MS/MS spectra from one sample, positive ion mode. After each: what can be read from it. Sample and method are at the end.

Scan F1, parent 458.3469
76.0888: 61
85.1013: 97 (C6H13+)
89.0598: 730
103.0764: 56
118.9187: 48
119.0857: 105 (C9H11+)
121.0646: 582 (C8H9O+)
133.0857: 704
147.0812: 74 (C10H11O+)
165.0912: 519 (C10H13O2+)
177.1120: 69
209.1174: 101 (C12H17O3+)
210.1216: 54
291.2289: 97
315.1798: 999 (C16H27O6+ loss of C9H21N)
316.1843: 107
336.3719: 64
349.1092: 57
360.6542: 64
399.8065: 62
441.3216: 230 (C25H45O6+ loss of NH3)
447.3471: 65
ID: [M+NH4]+ of C25H44O6; a weak lead is CCCCCCCCCc1ccc(OCCOCCOCCOCCOCCO)cc1 or something close to it. Class: Benzene and substituted derivatives. Estimated probability 0.51. tR 33 s.
Ranked candidates for C25H44O6 [M+NH4]+: CCCCCCC(C)(C)c1ccc(OCCOCCOCCOCCOCCO)cc1 0.28 | CCCCCCCCCc1ccc(OCCOCCOCCOCCOCCO)cc1 0.14 | other 0.58

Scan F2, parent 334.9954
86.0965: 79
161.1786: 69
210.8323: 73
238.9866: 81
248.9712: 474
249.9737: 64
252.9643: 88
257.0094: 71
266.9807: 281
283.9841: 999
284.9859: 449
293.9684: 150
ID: Reads as inorganic or metal-containing ion. Estimated probability 0.65. tR 58 s.

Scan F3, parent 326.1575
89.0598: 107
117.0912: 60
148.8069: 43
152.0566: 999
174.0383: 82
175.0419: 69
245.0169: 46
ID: Fragments with one fitting formula: 117.0912 C6H13O2+, 89.0598 C4H9O2+. tR 185 s.

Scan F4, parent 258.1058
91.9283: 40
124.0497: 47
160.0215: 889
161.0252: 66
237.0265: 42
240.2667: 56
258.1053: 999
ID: Formula candidates: C14H16N3S+ (42% of fragment height). tR 222 s.

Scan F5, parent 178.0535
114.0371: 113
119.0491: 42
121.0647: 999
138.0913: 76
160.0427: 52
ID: Ion formula probably C6H12NO3S+. This ion alone may not settle the call. Much of the strong signal is not assigned to this ion. tR 229 s.

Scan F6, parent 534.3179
86.0964: 179 (C5H12N+)
104.1069: 999 (C5H14NO+)
124.9997: 68 (C2H6O4P+)
184.0732: 957 (C5H15NO4P+)
534.3185: 206 (C26H49NO8P+ precursor)
ID: Likely the lipid PC 18:2 (C26H48NO8P, [M+H]+). Estimated probability 0.88. tR 315 s.

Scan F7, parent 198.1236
95.0603: 999 (C5H7N2+ loss of C4H9NO2)
100.0757: 69 (C5H10NO+ loss of C4H6N2O)
123.0803: 62 (C8H11O+ loss of CH5N3O)
154.1338: 631 (C8H16N3+ loss of CO2)
155.1370: 101
198.1233: 191 (C9H16N3O2+ precursor)
ID: Likely formula C9H15N3O2 ([M+H]+, ion C9H16N3O2+). Estimated probability 0.75. tR 406 s.

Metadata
Organism or sample type: Homo sapiens
Instrument: Q Exactive
Study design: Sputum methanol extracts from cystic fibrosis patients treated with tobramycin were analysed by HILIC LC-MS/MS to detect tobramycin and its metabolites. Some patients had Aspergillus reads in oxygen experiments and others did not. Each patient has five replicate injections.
Run details: treatment: tobramycin; clinical group: cystic fibrosis; aspergillus reads: absent; method: HILIC positive DDA Q Exactive; material: sputum; extract: methanol, then water/methanol 4:1
Data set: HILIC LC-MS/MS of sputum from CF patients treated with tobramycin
Keywords: Cystic fibrosis, HILIC, Sputum
